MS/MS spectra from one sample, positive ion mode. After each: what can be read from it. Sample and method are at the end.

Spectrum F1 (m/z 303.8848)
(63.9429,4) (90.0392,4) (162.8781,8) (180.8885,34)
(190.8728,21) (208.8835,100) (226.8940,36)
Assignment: Likely inorganic or metal-containing ion. It comes off at 0.5 min.

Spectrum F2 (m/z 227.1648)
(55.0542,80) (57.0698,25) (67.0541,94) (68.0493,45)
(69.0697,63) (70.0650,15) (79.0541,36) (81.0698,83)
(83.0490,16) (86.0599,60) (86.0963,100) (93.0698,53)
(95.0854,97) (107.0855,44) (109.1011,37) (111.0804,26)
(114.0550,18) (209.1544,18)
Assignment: Losses from the precursor: H2O to 209.1544. By mass alone: 111.0804 C7H11O+, 109.1011 C8H13+, 107.0855 C8H11+, 95.0854 C7H11+, 93.0698 C7H9+, 83.0490 C5H7O+, 81.0698 C6H9+, 79.0541 C6H7+, 69.0697 C5H9+, 67.0541 C5H7+, 57.0698 C4H9+, 55.0542 C4H7+. It comes off at 0.6 min.

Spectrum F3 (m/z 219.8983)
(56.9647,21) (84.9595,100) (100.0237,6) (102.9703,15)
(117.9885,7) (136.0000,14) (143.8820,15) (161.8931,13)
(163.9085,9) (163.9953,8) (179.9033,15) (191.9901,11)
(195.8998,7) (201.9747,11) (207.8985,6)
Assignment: Likely inorganic or metal-containing ion. It comes off at 0.7 min.

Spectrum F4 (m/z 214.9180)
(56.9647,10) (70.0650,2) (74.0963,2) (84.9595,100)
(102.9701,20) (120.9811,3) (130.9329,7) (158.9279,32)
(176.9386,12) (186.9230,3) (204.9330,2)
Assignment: Likely inorganic or metal-containing ion. It comes off at 0.7 min.

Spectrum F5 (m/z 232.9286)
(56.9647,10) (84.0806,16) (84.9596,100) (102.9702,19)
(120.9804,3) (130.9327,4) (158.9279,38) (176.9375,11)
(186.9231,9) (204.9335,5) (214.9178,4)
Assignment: Likely inorganic or metal-containing ion. It comes off at 0.7 min.

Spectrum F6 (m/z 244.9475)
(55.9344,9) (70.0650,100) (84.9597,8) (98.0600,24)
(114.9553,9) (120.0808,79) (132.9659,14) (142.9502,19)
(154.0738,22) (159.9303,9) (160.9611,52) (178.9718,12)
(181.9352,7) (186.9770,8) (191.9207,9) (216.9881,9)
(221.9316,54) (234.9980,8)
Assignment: Likely inorganic or metal-containing ion. A better scan would help confirm this. It comes off at 0.7 min.

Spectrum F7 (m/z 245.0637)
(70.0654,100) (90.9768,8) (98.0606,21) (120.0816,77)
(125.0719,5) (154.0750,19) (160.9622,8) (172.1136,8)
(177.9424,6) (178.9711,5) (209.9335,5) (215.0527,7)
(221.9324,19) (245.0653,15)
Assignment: By mass alone: 98.0606 C5H8NO+, 70.0654 C4H8N+. It comes off at 0.7 min.

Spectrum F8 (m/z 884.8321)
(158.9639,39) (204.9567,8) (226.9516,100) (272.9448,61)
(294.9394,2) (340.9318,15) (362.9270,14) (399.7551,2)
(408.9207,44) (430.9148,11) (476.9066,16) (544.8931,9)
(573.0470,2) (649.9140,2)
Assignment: Probably not a sample metabolite as such: salt cluster ion, C12H23O24S2PNa7K2+. It comes off at 0.8 min.

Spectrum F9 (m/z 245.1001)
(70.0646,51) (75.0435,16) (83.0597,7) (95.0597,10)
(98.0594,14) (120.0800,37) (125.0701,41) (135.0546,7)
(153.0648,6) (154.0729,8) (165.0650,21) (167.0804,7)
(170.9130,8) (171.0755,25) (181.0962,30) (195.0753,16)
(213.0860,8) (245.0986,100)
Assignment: By mass alone: 120.0800 C8H10N+, 95.0597 C5H7N2+, 83.0597 C4H7N2+, 75.0435 C3H7O2+, 70.0646 C4H8N+. It comes off at 0.9 min.

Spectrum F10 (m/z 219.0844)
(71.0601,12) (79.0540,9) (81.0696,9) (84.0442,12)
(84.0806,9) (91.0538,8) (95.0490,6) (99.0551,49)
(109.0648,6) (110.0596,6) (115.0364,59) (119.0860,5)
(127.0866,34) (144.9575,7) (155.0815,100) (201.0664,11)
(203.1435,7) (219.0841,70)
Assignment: By mass alone: 155.0815 C7H11N2O2+, 127.0866 C6H11N2O+, 119.0860 C9H11+, 109.0648 C7H9O+, 99.0551 C4H7N2O+, 95.0490 C6H7O+, 91.0538 C7H7+, 84.0806 C5H10N+, 84.0442 C4H6NO+, 81.0696 C6H9+, 79.0540 C6H7+, 71.0601 C3H7N2+. It comes off at 0.9 min.

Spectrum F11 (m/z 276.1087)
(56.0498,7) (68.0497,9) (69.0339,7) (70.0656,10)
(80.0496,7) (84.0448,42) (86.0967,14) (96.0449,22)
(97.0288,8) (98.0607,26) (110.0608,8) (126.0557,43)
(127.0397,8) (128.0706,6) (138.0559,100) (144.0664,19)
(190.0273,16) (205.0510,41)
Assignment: Ion formula probably C11H18NO7+. A better scan would help confirm this. It comes off at 0.9 min.
Annotated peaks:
m/z 56.0498 C3H6N+
m/z 68.0497 C4H6N+
m/z 69.0339 C4H5O+
m/z 70.0656 C4H8N+
m/z 80.0496 C5H6N+
m/z 84.0448 C4H6NO+
m/z 86.0967 C5H12N+
m/z 96.0449 C5H6NO+
m/z 97.0288 C5H5O2+
m/z 98.0607 C5H8NO+
m/z 110.0608 C6H8NO+
m/z 126.0557 C6H8NO2+
m/z 127.0397 C6H7O3+
m/z 128.0706 C6H10NO2+
m/z 138.0559 C7H8NO2+
m/z 144.0664 C6H10NO3+
Ranked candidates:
N-Acetylmuramic Acid, CC(=O)NC1C(O)OC(CO)C(O)C1OC(C)C(=O)O as [M+H-H2O]+, p=28%
CC(O)=NC1C2OCC(O2)C(O)C1OC(C)C(=O)O as [M+H]+, p=24%
other, p=48%

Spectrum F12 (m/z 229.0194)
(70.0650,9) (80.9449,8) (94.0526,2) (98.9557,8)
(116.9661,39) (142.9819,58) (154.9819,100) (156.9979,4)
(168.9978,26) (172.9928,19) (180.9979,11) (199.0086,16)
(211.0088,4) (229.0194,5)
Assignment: Losses from the precursor: CH2O to 199.0086, C2H4O2 to 168.9978. It comes off at 1.0 min.

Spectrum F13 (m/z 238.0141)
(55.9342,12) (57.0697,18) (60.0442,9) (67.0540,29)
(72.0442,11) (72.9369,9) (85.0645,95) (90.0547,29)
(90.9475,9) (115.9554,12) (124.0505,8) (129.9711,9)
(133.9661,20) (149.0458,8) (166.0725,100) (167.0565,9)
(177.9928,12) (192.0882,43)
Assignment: Likely inorganic or metal-containing ion. A better scan would help confirm this. It comes off at 1.1 min.

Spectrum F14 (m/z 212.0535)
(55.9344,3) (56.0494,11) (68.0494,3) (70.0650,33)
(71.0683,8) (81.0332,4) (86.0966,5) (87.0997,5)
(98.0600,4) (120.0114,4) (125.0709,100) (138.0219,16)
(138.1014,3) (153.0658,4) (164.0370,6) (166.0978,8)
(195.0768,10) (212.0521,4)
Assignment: By mass alone: 70.0650 C4H8N+, 56.0494 C3H6N+. It comes off at 1.2 min.

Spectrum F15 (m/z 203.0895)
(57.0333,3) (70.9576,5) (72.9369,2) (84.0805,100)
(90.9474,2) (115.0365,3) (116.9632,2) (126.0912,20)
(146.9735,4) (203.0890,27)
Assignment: By mass alone: 126.0912 C7H12NO+, 84.0805 C5H10N+. It comes off at 1.2 min.

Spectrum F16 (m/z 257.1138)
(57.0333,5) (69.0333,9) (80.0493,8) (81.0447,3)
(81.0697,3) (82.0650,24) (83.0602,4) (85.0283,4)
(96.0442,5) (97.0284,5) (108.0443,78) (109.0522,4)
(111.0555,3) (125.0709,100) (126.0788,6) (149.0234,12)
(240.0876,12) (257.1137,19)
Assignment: [M+H]+ of C11H16N2O5; best candidate, uncertain: 1-(beta-Ribofuranosyl)-1,4-dihydronicotinamide, NC(=O)C1=CN(C2OC(CO)C(O)C2O)C=CC1. It comes off at 1.2 min.
Annotated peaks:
m/z 57.0333 C3H5O+
m/z 69.0333 C4H5O+
m/z 80.0493 C5H6N+
m/z 82.0650 C5H8N+
m/z 83.0602 C4H7N2+
m/z 85.0283 C4H5O2+
m/z 96.0442 C5H6NO+
m/z 97.0284 C5H5O2+
m/z 108.0443 C6H6NO+
m/z 125.0709 C6H9N2O+
m/z 149.0234 C8H5O3+
m/z 257.1137 C11H17N2O5+ precursor
Ranked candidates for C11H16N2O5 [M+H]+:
1-(beta-Ribofuranosyl)-1,4-dihydronicotinamide, NC(=O)C1=CN(C2OC(CO)C(O)C2O)C=CC1, p=51%
other, p=49%

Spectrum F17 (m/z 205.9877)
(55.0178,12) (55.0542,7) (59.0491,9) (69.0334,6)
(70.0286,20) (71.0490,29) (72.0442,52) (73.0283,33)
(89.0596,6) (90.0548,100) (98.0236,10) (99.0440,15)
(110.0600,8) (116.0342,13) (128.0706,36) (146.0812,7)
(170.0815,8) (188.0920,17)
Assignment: Likely inorganic or metal-containing ion. A better scan would help confirm this. It comes off at 1.2 min.

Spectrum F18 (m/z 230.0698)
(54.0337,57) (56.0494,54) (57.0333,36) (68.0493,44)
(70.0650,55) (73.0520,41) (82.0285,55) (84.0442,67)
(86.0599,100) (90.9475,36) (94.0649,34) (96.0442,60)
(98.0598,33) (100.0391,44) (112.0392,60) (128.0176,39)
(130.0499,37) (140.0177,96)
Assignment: Ion C6H16NO6S+, likely [M+H]+ of C6H15NO6S; structure open. Class: Organic sulfonic acids and derivatives. A better scan would help confirm this. It comes off at 1.3 min.
Annotated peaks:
m/z 54.0337 C3H4N+
m/z 56.0494 C3H6N+
m/z 57.0333 C3H5O+
m/z 68.0493 C4H6N+
m/z 70.0650 C4H8N+
m/z 82.0285 C4H4NO+
m/z 84.0442 C4H6NO+
m/z 86.0599 C4H8NO+
m/z 94.0649 C6H8N+
m/z 96.0442 C5H6NO+
m/z 98.0598 C5H8NO+
m/z 100.0391 C4H6NO2+
m/z 112.0392 C5H6NO2+
m/z 130.0499 C5H8NO3+
Ranked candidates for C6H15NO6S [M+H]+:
TES, O=S(=O)(O)CCNC(CO)(CO)CO, p=22%
other, p=78%

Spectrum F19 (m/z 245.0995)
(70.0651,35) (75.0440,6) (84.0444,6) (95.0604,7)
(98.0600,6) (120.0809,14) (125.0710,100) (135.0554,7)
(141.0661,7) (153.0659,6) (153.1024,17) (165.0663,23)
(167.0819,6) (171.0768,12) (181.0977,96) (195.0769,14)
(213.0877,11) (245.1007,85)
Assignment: By mass alone: 171.0768 C7H11N2O3+, 167.0819 C8H11N2O2+, 153.1024 C8H13N2O+, 153.0659 C7H9N2O2+, 141.0661 C6H9N2O2+, 125.0710 C6H9N2O+, 120.0809 C8H10N+, 98.0600 C5H8NO+, 95.0604 C5H7N2+, 84.0444 C4H6NO+, 75.0440 C3H7O2+, 70.0651 C4H8N+. It comes off at 1.3 min.

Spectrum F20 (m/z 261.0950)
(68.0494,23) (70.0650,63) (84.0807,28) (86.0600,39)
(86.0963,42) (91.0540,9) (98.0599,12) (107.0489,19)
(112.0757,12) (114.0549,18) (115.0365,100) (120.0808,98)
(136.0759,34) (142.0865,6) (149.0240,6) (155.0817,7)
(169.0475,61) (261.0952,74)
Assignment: Losses from the precursor: C6H10O4 to 115.0365. By mass alone: 155.0817 C7H11N2O2+, 142.0865 C7H12NO2+, 136.0759 C8H10NO+, 114.0549 C5H8NO2+, 112.0757 C6H10NO+, 107.0489 C7H7O+, 98.0599 C5H8NO+, 91.0540 C7H7+, 86.0963 C5H12N+, 86.0600 C4H8NO+, 84.0807 C5H10N+, 70.0650 C4H8N+, 68.0494 C4H6N+. It comes off at 1.3 min.

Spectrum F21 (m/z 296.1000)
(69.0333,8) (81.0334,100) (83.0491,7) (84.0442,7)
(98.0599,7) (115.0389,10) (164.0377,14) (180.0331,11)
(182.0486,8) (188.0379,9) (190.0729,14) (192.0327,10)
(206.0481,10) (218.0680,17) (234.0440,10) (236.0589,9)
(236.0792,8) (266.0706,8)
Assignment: By mass alone: 115.0389 C5H7O3+, 98.0599 C5H8NO+, 84.0442 C4H6NO+, 83.0491 C5H7O+, 81.0334 C5H5O+, 69.0333 C4H5O+. It comes off at 1.3 min.

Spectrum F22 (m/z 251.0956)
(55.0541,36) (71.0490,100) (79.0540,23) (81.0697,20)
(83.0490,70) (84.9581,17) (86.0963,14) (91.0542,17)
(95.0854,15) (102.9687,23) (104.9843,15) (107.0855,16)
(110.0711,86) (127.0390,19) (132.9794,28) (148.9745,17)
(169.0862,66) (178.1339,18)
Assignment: By mass alone: 110.0711 C5H8N3+, 107.0855 C8H11+, 95.0854 C7H11+, 91.0542 C7H7+, 86.0963 C5H12N+, 83.0490 C5H7O+, 81.0697 C6H9+, 79.0540 C6H7+, 71.0490 C4H7O+, 55.0541 C4H7+. It comes off at 1.3 min.

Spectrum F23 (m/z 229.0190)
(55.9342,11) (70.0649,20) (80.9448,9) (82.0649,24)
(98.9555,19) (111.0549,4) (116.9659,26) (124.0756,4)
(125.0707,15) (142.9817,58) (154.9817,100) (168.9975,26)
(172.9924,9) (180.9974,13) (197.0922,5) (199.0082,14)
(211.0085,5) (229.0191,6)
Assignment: Losses from the precursor: CH2O to 199.0082, C2H4O2 to 168.9975. It comes off at 1.4 min.

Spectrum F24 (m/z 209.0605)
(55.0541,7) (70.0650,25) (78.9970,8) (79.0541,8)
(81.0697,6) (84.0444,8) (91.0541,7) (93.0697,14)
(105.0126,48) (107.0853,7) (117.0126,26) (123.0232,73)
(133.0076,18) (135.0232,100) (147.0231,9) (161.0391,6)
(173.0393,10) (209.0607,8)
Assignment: Losses from the precursor: 2 H2O to 173.0393. By mass alone: 84.0444 C4H6NO+, 70.0650 C4H8N+, 55.0541 C4H7+. It comes off at 1.4 min.

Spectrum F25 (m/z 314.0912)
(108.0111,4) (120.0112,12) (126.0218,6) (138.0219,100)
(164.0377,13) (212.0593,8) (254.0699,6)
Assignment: Ranked ion formulas (unconfirmed): C10H20NO8S+ (100% of fragment height). It comes off at 1.4 min.

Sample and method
Source: Streptomyces coelicolor
Instrument: Orbitrap ID-X
Method: Orbitrap ID-X LC-MS/MS
Extract: butanol
Data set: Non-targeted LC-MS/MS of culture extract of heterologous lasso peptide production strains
